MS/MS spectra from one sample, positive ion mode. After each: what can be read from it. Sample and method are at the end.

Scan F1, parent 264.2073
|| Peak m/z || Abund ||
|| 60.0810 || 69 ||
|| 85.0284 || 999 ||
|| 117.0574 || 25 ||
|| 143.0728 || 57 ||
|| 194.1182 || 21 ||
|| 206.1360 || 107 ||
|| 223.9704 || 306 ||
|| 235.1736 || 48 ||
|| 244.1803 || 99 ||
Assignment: Small ions: 60.0810 C3H10N+.

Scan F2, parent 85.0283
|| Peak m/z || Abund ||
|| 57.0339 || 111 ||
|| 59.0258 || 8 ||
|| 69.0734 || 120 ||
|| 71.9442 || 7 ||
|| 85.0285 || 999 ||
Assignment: The ion is C4H5O2+.

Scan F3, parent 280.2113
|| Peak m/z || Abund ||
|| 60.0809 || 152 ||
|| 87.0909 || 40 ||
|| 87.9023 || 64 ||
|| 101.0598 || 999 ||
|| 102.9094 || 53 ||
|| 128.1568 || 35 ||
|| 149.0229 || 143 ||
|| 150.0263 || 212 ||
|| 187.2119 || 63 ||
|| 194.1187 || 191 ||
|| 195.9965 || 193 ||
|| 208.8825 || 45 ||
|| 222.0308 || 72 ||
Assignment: Small ions: 60.0809 C3H10N+. Tentative formulas, best first: C13H30NO5+ (38% of fragment height).

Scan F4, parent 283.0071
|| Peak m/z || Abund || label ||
|| 117.0570 || 310 || C8H7N+• ||
|| 143.0727 || 178 || C10H9N+• ||
|| 145.0515 || 31 ||  ||
|| 158.0835 || 41 ||  ||
|| 169.0512 || 32 ||  ||
|| 186.2215 || 21 ||  ||
|| 194.1166 || 27 ||  ||
|| 195.1374 || 38 ||  ||
|| 195.9770 || 25 ||  ||
|| 195.9952 || 30 ||  ||
|| 214.8054 || 22 ||  ||
|| 223.9699 || 874 || C9H7BrNO+ (loss of C2H5NO) ||
|| 247.9689 || 41 ||  ||
|| 265.9801 || 999 || C11H9BrNO2+ (loss of NH3) ||
|| 283.0059 || 34 || C11H12BrN2O2+ (precursor) ||
Assignment: [M+H]+ of C11H11BrN2O2; a weak lead is 5-Bromo-tryptophan, NC(Cc1c[nH]c2ccc(Br)cc12)C(=O)O or something close to it. Likely class: Indoles and derivatives. Confidence 0.51.
Ranked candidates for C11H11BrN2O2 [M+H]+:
0.22 5-Bromo-tryptophan, NC(Cc1c[nH]c2ccc(Br)cc12)C(=O)O
0.18 2-amino-3-(6-bromo-1H-indol-3-yl)propanoic acid, NC(Cc1c[nH]c2cc(Br)ccc12)C(=O)O
0.60 none of these

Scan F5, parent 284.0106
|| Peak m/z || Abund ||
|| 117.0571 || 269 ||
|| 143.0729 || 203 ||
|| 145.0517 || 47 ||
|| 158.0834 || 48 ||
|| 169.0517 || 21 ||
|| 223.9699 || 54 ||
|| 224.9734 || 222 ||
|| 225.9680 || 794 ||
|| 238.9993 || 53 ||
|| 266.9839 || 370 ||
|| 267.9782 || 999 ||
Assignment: Likely inorganic or metal-containing ion. Confidence 0.80.

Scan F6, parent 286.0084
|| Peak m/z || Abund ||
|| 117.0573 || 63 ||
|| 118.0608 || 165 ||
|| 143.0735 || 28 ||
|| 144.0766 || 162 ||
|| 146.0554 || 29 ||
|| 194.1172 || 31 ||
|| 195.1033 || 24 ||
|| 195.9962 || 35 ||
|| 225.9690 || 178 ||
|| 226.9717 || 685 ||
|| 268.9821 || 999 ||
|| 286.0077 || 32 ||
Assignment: Neutral losses: NH3 to 268.9821.

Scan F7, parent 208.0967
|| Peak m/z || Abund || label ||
|| 76.0394 || 425 || C2H6NO2+ ||
|| 91.0544 || 67 || C7H7+ benzyl/tropylium ||
|| 105.0700 || 999 || C8H9+ (piece *CCc1ccccc1) ||
|| 133.0649 || 30 ||  ||
|| 142.9661 || 68 ||  ||
|| 149.0597 || 50 || C9H9O2+ (loss of C2H5NO) ||
|| 184.9695 || 133 ||  ||
|| 194.1178 || 49 ||  ||
|| 195.1035 || 21 ||  ||
|| 195.1373 || 24 ||  ||
|| 195.9964 || 54 ||  ||
Assignment: [M+H]+ of C11H13NO3, probably Phenylpropionylglycine, O=C(O)CNC(=O)CCc1ccccc1. Likely class: Carboxylic acids and derivatives. Confidence 0.80.
Ranked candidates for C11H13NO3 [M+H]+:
0.80 Phenylpropionylglycine, O=C(O)CNC(=O)CCc1ccccc1
0.20 none of these

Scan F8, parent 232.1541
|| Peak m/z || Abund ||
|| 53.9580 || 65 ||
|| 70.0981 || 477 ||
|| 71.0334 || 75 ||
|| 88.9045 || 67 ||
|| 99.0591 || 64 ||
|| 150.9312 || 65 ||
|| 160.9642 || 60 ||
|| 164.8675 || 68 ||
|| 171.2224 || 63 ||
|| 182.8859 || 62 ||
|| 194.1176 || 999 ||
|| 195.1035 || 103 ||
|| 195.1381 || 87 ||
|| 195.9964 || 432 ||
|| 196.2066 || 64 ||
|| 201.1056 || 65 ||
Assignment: The ion is C11H22NO4+. Some main peaks are unassigned, so the spectrum may be mixed.

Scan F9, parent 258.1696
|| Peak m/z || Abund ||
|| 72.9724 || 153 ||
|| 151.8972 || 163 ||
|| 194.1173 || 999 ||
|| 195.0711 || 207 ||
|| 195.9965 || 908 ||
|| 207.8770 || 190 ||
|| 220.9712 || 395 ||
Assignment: Best ion formula, uncertain: C13H24NO4+. Some main peaks are unassigned, so the spectrum may be mixed.

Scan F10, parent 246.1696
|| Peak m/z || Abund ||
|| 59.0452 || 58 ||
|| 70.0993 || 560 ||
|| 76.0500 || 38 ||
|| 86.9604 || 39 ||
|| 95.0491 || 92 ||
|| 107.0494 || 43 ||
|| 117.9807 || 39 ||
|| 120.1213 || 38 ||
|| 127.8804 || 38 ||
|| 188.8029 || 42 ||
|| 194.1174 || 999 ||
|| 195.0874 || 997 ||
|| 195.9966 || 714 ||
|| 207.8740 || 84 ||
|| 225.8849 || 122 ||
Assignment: Best ion formula, uncertain: C12H24NO4+. Some main peaks are unassigned, so the spectrum may be mixed.

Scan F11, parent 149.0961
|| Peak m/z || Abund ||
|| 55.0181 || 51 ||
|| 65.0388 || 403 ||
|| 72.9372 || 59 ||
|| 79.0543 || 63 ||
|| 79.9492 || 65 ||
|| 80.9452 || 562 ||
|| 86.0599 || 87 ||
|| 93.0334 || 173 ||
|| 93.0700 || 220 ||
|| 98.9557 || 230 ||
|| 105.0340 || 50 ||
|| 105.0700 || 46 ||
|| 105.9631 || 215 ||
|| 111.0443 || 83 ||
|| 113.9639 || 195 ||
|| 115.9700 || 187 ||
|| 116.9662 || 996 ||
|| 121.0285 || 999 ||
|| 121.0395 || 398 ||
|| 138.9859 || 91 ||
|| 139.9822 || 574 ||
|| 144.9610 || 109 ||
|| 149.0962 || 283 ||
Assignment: Best ion formula, uncertain: C10H13O+. Some main peaks are unassigned, so the spectrum may be mixed.

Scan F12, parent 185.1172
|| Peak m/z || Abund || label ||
|| 53.9394 || 276 ||  ||
|| 69.0701 || 67 || C5H9+ ||
|| 79.0544 || 190 || C6H7+ ||
|| 81.0700 || 67 || C6H9+ ||
|| 89.9596 || 64 ||  ||
|| 93.0698 || 238 || C7H9+ (loss of C3H8O3) ||
|| 102.9649 || 47 ||  ||
|| 103.9390 || 99 ||  ||
|| 105.0697 || 64 || C8H9+ (loss of C2H8O3) ||
|| 107.0856 || 462 || C8H11+ (loss of C2H6O3) ||
|| 109.0651 || 79 || C7H9O+ (loss of C3H8O2) ||
|| 112.9762 || 89 ||  ||
|| 113.9636 || 265 ||  ||
|| 116.9476 || 59 ||  ||
|| 116.9719 || 273 ||  ||
|| 117.9800 || 816 ||  ||
|| 121.1011 || 239 || C9H13+ (loss of CH2O2 + H2O) ||
|| 125.0962 || 243 || C8H13O+ (loss of C2H4O2) ||
|| 126.1499 || 46 ||  ||
|| 126.9556 || 104 ||  ||
|| 131.0854 || 189 || C10H11+ (loss of 3 H2O) ||
|| 143.9589 || 48 ||  ||
|| 149.0963 || 999 || C10H13O+ (loss of 2 H2O) ||
|| 151.9604 || 74 ||  ||
|| 157.9726 || 63 ||  ||
|| 161.9449 || 297 ||  ||
|| 161.9692 || 68 ||  ||
|| 167.1066 || 391 || C10H15O2+ (loss of H2O) ||
|| 179.9556 || 236 ||  ||
|| 185.1155 || 423 || C10H17O3+ (precursor) ||
Assignment: C10H17O3+; most likely C10H16O3 as [M+H]+. No structure assigned. Confidence 0.88.
Ranked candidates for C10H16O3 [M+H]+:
0.15 CC(=O)CCCCC1CCC(=O)O1 (in silico)
0.85 none of these

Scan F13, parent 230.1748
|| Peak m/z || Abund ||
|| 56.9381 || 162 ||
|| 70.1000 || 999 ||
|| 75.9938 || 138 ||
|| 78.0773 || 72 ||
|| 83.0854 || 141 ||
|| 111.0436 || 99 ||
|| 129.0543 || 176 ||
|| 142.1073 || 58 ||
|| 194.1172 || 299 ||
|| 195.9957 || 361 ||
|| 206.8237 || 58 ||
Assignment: Best ion formula, uncertain: C12H24NO3+. Some main peaks are unassigned, so the spectrum may be mixed.

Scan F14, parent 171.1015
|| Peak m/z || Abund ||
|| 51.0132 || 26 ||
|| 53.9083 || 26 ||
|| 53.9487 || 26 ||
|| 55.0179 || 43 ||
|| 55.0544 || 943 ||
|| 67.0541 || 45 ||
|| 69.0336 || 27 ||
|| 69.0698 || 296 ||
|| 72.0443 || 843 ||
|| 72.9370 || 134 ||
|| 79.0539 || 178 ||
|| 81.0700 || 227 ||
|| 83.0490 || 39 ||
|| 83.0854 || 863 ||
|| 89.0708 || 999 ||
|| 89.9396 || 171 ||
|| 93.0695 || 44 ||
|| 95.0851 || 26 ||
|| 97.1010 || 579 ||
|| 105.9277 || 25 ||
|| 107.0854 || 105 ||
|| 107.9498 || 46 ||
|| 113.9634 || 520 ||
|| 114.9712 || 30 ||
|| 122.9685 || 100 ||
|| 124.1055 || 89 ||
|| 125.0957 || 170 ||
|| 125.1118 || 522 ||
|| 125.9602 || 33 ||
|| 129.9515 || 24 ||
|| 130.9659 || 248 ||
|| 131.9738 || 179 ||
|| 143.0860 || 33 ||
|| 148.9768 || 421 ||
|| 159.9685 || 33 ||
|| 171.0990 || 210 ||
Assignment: Best ion formula, uncertain: C9H15O3+. This spectrum alone may not be enough to confirm it. Some main peaks are unassigned, so the spectrum may be mixed.

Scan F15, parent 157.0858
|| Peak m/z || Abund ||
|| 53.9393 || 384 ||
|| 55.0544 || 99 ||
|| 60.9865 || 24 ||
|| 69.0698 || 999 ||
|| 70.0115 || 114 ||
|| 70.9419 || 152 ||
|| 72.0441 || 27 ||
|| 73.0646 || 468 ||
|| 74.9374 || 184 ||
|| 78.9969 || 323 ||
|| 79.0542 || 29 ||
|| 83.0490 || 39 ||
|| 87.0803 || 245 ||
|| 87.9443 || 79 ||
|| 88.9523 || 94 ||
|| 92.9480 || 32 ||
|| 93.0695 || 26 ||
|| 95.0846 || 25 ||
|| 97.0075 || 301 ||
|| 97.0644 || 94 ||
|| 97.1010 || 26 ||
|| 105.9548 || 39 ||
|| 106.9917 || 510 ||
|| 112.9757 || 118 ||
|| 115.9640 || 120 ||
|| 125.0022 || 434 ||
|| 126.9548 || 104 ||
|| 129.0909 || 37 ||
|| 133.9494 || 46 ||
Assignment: The ion is C8H13O3+. Some main peaks are unassigned, so the spectrum may be mixed.

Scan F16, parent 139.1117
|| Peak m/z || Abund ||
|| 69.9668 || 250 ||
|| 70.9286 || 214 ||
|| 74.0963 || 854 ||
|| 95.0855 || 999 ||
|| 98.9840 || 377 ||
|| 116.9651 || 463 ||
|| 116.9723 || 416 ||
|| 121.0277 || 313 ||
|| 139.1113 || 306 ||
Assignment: C9H15O+; most likely C9H14O as [M+H]+. No structure assigned. Some main peaks are unassigned, so the spectrum may be mixed.
